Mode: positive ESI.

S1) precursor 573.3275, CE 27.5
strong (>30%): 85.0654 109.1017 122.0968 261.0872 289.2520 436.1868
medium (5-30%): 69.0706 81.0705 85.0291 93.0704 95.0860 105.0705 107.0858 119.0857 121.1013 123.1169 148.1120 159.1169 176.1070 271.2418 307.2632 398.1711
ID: Low-mass fragments fit 159.1169 C12H15+, 148.1120 C10H14N+, 123.1169 C9H15+, 122.0968 C8H12N+, 121.1013 C9H13+, 119.0857 C9H11+, 109.1017 C8H13+, 107.0858 C8H11+, 105.0705 C8H9+, 95.0860 C7H11+, 93.0704 C7H9+, 85.0654 C5H9O+, 81.0705 C6H9+. No confident formula. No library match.

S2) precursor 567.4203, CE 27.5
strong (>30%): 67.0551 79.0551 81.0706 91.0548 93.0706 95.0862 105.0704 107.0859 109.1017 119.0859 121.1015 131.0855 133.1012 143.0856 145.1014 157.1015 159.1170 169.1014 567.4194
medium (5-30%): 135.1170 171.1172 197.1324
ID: Ion C40H55O2+, likely [M+H]+ of C40H54O2; structure open. Class: Prenol lipids. Confidence 0.84.
Chance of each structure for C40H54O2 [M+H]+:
  Diatoxanthin, CC(C#CC1=C(C)CC(O)CC1(C)C)=CC=CC(C)=CC=CC=C(C)C=CC=C(C)C=CC1=C(C)CC(O)CC1(C)C 0.11
  not listed 0.89
Peak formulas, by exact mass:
  67.0551 C5H7+
  79.0551 C6H7+
  81.0706 C6H9+
  91.0548 C7H7+
  93.0706 C7H9+
  95.0862 C7H11+
  105.0704 C8H9+
  107.0859 C8H11+
  109.1017 C8H13+
  119.0859 C9H11+
  121.1015 C9H13+
  131.0855 C10H11+
  133.1012 C10H13+
  135.1170 C10H15+
  143.0856 C11H11+
  145.1014 C11H13+
  157.1015 C12H13+
  159.1170 C12H15+
  169.1014 C13H13+
  171.1172 C13H15+
  197.1324 C15H17+
  567.4194 precursor

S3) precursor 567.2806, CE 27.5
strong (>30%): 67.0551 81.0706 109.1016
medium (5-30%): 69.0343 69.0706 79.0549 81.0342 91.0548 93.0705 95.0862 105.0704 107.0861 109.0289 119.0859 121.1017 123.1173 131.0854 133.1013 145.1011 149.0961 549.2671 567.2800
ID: Low-mass fragments fit 149.0961 C10H13O+, 145.1011 C11H13+, 133.1013 C10H13+, 131.0854 C10H11+, 123.1173 C9H15+, 121.1017 C9H13+, 119.0859 C9H11+, 109.1016 C8H13+, 109.0289 C6H5O2+, 107.0861 C8H11+, 105.0704 C8H9+, 95.0862 C7H11+, 93.0705 C7H9+, 91.0548 C7H7+, 81.0342 C5H5O+, 79.0549 C6H7+. No confident formula. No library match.

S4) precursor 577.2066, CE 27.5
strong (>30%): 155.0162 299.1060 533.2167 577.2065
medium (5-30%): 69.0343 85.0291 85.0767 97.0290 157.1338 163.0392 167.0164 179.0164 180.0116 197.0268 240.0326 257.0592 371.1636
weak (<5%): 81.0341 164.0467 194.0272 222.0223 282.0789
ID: Neutral losses: CO2 to 533.2167. Low-mass fragments fit 157.1338 C8H17N2O+, 97.0290 C5H5O2+, 85.0767 C4H9N2+, 85.0291 C4H5O2+. No confident formula. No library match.

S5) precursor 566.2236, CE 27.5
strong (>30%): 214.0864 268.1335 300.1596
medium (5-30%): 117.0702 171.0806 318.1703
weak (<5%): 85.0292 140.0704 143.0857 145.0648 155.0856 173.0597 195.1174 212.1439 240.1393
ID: Ion C27H36NO12+, likely [M+H]+ of C27H35NO12; structure open. Confidence 0.80.
Peak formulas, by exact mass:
  117.0702 C9H9+
  171.0806 C12H11O+
  214.0864 C13H12NO2+
  268.1335 C17H18NO2+
  300.1596 C18H22NO3+
  318.1703 C18H24NO4+

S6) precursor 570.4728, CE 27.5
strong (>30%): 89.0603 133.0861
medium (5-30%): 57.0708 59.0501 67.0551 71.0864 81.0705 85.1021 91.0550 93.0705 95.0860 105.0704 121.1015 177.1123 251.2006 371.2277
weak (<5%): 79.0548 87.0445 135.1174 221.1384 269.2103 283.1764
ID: Best ion formula, uncertain: C33H64NO6+. The call may need more than this one scan. Confidence 0.54.
Peak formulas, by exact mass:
  57.0708 C4H9+
  59.0501 C3H7O+
  67.0551 C5H7+
  71.0864 C5H11+
  79.0548 C6H7+
  81.0705 C6H9+
  85.1021 C6H13+
  87.0445 C4H7O2+
  91.0550 C7H7+
  93.0705 C7H9+
  95.0860 C7H11+
  105.0704 C8H9+
  121.1015 C9H13+
  135.1174 C10H15+
  251.2006 C16H27O2+

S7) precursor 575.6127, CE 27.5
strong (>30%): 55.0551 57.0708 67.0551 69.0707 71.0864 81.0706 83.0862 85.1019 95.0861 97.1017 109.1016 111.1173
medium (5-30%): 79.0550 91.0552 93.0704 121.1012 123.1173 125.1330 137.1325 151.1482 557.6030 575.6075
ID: Best ion formula, uncertain: C40H79O+. Confidence 0.81.
Peak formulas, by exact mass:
  55.0551 C4H7+
  57.0708 C4H9+
  67.0551 C5H7+
  69.0707 C5H9+
  71.0864 C5H11+
  79.0550 C6H7+
  81.0706 C6H9+
  83.0862 C6H11+
  85.1019 C6H13+
  93.0704 C7H9+
  95.0861 C7H11+
  97.1017 C7H13+
  109.1016 C8H13+
  111.1173 C8H15+
  121.1012 C9H13+
  123.1173 C9H15+
  125.1330 C9H17+
  137.1325 C10H17+
  151.1482 C11H19+
  557.6030 C40H77+
  575.6075 precursor

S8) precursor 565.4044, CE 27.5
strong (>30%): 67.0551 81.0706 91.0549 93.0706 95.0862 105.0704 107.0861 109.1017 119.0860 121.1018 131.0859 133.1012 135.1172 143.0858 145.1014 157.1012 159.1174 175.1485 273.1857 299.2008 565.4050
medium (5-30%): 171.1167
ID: [M+H]+ of C40H52O2; a weak lead is CC(C#CC1=C(C)CC(O)CC1(C)C)=CC=CC(C)=CC=CC=C(C)C=CC=C(C)C#CC1C(C)=CC(O)CC1(C)C or something close to it. Confidence 0.51.
Chance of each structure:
  violaxanthin, CC(C=CC=C(C)C=CC12OC1(C)CC(O)CC2(C)C)=CC=CC=C(C)C=CC=C(C)C=CC12OC1(C)CC(O)CC2(C)C as [M+H-2H2O]+ 0.05
  CC(C#CC1=C(C)CC(O)CC1(C)C)=CC=CC(C)=CC=CC=C(C)C=CC=C(C)C#CC1C(C)=CC(O)CC1(C)C as [M+H]+ 0.05
  not listed 0.90
Peak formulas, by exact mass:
  67.0551 C5H7+
  81.0706 C6H9+
  91.0549 C7H7+
  93.0706 C7H9+
  95.0862 C7H11+
  105.0704 C8H9+
  107.0861 C8H11+
  109.1017 C8H13+
  119.0860 C9H11+
  121.1018 C9H13+
  131.0859 C10H11+
  133.1012 C10H13+
  135.1172 C10H15+
  143.0858 C11H11+
  145.1014 C11H13+
  157.1012 C12H13+
  159.1174 C12H15+
  171.1167 C13H15+
  175.1485 C13H19+
  273.1857 C18H25O2+
  299.2008 C20H27O2+
  565.4050 precursor

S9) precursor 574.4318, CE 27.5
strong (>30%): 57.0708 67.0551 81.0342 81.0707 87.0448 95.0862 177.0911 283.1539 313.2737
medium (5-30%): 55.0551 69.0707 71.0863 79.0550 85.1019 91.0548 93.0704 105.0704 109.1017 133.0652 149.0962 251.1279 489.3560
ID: Best ion formula, uncertain: C31H60NO8+.
Peak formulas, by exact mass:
  55.0551 C4H7+
  57.0708 C4H9+
  67.0551 C5H7+
  69.0707 C5H9+
  71.0863 C5H11+
  79.0550 C6H7+
  81.0342 C5H5O+
  81.0707 C6H9+
  85.1019 C6H13+
  87.0448 C4H7O2+
  91.0548 C7H7+
  93.0704 C7H9+
  95.0862 C7H11+
  105.0704 C8H9+
  109.1017 C8H13+
  133.0652 C9H9O+
  149.0962 C10H13O+
  177.0911 C11H13O2+
  251.1279 C14H19O4+
  283.1539 C15H23O5+
  313.2737 C19H37O3+

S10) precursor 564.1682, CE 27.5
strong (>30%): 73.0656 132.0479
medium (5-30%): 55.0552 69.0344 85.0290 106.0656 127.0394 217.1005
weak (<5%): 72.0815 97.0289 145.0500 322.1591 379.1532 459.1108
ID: Low-mass fragments fit 127.0394 C6H7O3+, 106.0656 C7H8N+, 85.0290 C4H5O2+. No confident formula. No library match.

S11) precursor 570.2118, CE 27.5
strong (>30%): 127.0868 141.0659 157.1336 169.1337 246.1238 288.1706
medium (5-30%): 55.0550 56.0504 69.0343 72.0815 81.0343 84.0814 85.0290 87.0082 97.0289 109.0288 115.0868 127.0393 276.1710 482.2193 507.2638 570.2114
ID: Low-mass fragments fit 169.1337 C9H17N2O+, 157.1336 C8H17N2O+, 141.0659 C6H9N2O2+, 127.0868 C6H11N2O+, 127.0393 C6H7O3+, 115.0868 C5H11N2O+, 109.0288 C6H5O2+, 97.0289 C5H5O2+, 87.0082 C3H3O3+, 85.0290 C4H5O2+, 84.0814 C5H10N+. Often a marker: 84.0814 (lysine or pipecolate immonium); isomers are possible. Ranked ion formulas (unconfirmed): C25H36N3O10S+, score 0.20. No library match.

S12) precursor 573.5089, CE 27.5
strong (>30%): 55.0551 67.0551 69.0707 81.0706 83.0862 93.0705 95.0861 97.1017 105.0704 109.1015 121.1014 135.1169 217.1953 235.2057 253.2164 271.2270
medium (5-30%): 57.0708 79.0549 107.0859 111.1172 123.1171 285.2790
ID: Low-mass fragments fit 135.1169 C10H15+, 123.1171 C9H15+, 121.1014 C9H13+, 111.1172 C8H15+, 109.1015 C8H13+, 107.0859 C8H11+, 105.0704 C8H9+, 97.1017 C7H13+, 95.0861 C7H11+, 93.0705 C7H9+, 83.0862 C6H11+. No confident formula. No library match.

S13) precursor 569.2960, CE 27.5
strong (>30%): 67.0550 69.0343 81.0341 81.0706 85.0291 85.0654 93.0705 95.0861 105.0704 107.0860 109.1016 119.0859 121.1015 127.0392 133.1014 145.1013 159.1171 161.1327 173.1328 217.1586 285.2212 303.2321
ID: Ion C29H45O11+, likely [M+H]+ of C29H44O11; structure open. Confidence 0.82.
Peak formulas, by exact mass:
  67.0550 C5H7+
  69.0343 C4H5O+
  81.0341 C5H5O+
  81.0706 C6H9+
  85.0291 C4H5O2+
  85.0654 C5H9O+
  93.0705 C7H9+
  95.0861 C7H11+
  105.0704 C8H9+
  107.0860 C8H11+
  109.1016 C8H13+
  119.0859 C9H11+
  121.1015 C9H13+
  127.0392 C6H7O3+
  133.1014 C10H13+
  145.1013 C11H13+
  159.1171 C12H15+
  161.1327 C12H17+
  173.1328 C13H17+
  217.1586 C15H21O+
  285.2212 C20H29O+
  303.2321 C20H31O2+

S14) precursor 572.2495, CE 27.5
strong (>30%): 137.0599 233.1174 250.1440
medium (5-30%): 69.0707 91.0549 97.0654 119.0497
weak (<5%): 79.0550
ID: Low-mass fragments fit 97.0654 C6H9O+, 91.0549 C7H7+. Often a marker: 91.0549 (benzyl or tropylium); isomers are possible. No confident formula. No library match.

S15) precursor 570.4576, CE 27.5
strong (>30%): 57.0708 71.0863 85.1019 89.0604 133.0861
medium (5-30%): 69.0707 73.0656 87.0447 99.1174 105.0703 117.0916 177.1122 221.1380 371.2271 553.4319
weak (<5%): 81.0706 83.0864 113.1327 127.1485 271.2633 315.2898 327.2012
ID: [M+NH4]+ of C29H60O9; a weak lead is CCCCCCCCCCCCCOCCOCCOCCOCCOCCOCCOCCOCCO or something close to it. Confidence 0.52.
Chance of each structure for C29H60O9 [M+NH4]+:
  CCCCCCCCCCCCCOCCOCCOCCOCCOCCOCCOCCOCCO 0.41
  CC(C)CCCCCCCCCCOCCOCCOCCOCCOCCOCCOCCOCCO 0.10
  not listed 0.49
Peak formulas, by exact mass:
  57.0708 C4H9+
  69.0707 C5H9+
  71.0863 C5H11+
  73.0656 C4H9O+
  81.0706 C6H9+
  83.0864 C6H11+
  85.1019 C6H13+
  87.0447 C4H7O2+
  89.0604 C4H9O2+
  99.1174 C7H15+
  105.0703 C8H9+
  113.1327 C8H17+
  117.0916 C6H13O2+
  127.1485 C9H19+
  133.0861 C6H13O3+
  177.1122 C8H17O4+
  221.1380 C10H21O5+
  271.2633 C17H35O2+
  553.4319 C29H61O9+

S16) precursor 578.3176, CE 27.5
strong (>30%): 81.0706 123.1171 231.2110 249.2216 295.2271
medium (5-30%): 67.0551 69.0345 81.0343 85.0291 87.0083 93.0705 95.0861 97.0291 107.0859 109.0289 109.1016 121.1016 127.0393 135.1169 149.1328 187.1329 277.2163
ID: Best ion formula, uncertain: C27H48NO12+. Confidence 0.59.
Peak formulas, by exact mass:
  67.0551 C5H7+
  69.0345 C4H5O+
  81.0343 C5H5O+
  81.0706 C6H9+
  85.0291 C4H5O2+
  87.0083 C3H3O3+
  93.0705 C7H9+
  95.0861 C7H11+
  97.0291 C5H5O2+
  107.0859 C8H11+
  109.0289 C6H5O2+
  109.1016 C8H13+
  121.1016 C9H13+
  123.1171 C9H15+
  127.0393 C6H7O3+
  135.1169 C10H15+
  149.1328 C11H17+
  187.1329 C10H19O3+
  231.2110 C17H27+
  249.2216 C17H29O+
  277.2163 C18H29O2+
  295.2271 C18H31O3+

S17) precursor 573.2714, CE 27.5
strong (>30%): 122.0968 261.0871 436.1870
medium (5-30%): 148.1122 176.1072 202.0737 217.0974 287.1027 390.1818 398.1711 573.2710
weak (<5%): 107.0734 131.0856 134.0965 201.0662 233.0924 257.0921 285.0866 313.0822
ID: Low-mass fragments fit 148.1122 C10H14N+, 122.0968 C8H12N+. No confident formula. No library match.

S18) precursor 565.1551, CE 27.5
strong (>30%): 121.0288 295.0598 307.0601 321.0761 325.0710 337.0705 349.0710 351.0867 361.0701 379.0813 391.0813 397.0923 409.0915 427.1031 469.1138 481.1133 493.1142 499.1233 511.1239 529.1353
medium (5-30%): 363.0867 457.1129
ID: Composition C26H29O14+; not identified further. Confidence 1.00.
Peak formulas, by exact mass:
  121.0288 C7H5O2+
  307.0601 C18H11O5+
  321.0761 C19H13O5+
  325.0710 C18H13O6+
  337.0705 C19H13O6+
  351.0867 C20H15O6+
  397.0923 C21H17O8+
  427.1031 C22H19O9+
  457.1129 C23H21O10+
  469.1138 C24H21O10+
  481.1133 C25H21O10+
  493.1142 C26H21O10+
  499.1233 C25H23O11+
  511.1239 C26H23O11+
  529.1353 C26H25O12+

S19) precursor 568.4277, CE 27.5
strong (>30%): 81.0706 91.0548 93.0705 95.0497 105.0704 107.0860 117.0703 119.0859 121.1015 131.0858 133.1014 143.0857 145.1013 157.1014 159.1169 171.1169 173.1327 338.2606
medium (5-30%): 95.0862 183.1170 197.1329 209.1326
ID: Low-mass fragments fit 173.1327 C13H17+, 171.1169 C13H15+, 159.1169 C12H15+, 157.1014 C12H13+, 145.1013 C11H13+, 143.0857 C11H11+, 133.1014 C10H13+, 131.0858 C10H11+, 121.1015 C9H13+, 119.0859 C9H11+, 117.0703 C9H9+, 107.0860 C8H11+, 105.0704 C8H9+, 95.0862 C7H11+, 95.0497 C6H7O+, 93.0705 C7H9+, 91.0548 C7H7+. Often a marker: 91.0548 (benzyl or tropylium); isomers are possible. Ranked ion formulas (unconfirmed): C36H59NO2P+, score 0.12. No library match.

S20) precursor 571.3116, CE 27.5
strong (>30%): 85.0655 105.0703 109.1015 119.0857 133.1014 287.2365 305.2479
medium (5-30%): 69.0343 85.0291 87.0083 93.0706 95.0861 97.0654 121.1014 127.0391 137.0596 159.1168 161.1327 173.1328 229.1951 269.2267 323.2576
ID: Low-mass fragments fit 173.1328 C13H17+, 161.1327 C12H17+, 159.1168 C12H15+, 133.1014 C10H13+, 127.0391 C6H7O3+, 121.1014 C9H13+, 119.0857 C9H11+, 109.1015 C8H13+, 105.0703 C8H9+, 97.0654 C6H9O+, 95.0861 C7H11+, 93.0706 C7H9+, 87.0083 C3H3O3+, 85.0655 C5H9O+, 85.0291 C4H5O2+. No confident formula. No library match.

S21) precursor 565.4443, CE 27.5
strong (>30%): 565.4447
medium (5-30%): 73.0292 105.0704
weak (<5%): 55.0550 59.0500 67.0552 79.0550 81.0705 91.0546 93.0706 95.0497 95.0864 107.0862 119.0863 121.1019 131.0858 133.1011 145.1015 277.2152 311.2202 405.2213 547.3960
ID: Low-mass fragments fit 145.1015 C11H13+, 133.1011 C10H13+, 131.0858 C10H11+, 121.1019 C9H13+, 119.0863 C9H11+, 107.0862 C8H11+, 105.0704 C8H9+, 95.0497 C6H7O+, 91.0546 C7H7+, 81.0705 C6H9+. Often a marker: 91.0546 (benzyl or tropylium); isomers are possible. No confident formula. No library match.

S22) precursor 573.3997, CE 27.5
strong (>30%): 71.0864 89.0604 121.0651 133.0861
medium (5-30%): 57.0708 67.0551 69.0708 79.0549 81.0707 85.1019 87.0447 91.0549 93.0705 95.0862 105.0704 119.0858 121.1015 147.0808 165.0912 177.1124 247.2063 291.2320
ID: [M+H]+ of C31H56O9; a weak lead is CCCCCCCCCc1ccc(OCCOCCOCCOCCOCCOCCOCCOCCO)cc1 or something close to it. Confidence 0.51.
Chance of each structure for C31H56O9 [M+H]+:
  CCCCCCCCCc1ccc(OCCOCCOCCOCCOCCOCCOCCOCCO)cc1 0.24
  CCCCCCC(C)(C)c1ccc(OCCOCCOCCOCCOCCOCCOCCOCCO)cc1 0.06
  CCC(C)CCC(CC)c1ccc(OCCOCCOCCOCCOCCOCCOCCOCCO)cc1 0.03
  not listed 0.67
Peak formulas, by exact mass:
  57.0708 C4H9+
  67.0551 C5H7+
  69.0708 C5H9+
  71.0864 C5H11+
  79.0549 C6H7+
  81.0707 C6H9+
  85.1019 C6H13+
  87.0447 C4H7O2+
  91.0549 C7H7+
  93.0705 C7H9+
  95.0862 C7H11+
  105.0704 C8H9+
  119.0858 C9H11+
  121.0651 C8H9O+
  121.1015 C9H13+
  147.0808 C10H11O+
  165.0912 C10H13O2+
  247.2063 C17H27O+
  291.2320 C19H31O2+

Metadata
Species named by the depositors: Adiantum capillus-veneris
MS platform: Q Exactive
Study: Reference metabolome of Adiantum capillus-veneris, several tissues, redundant spectra removed
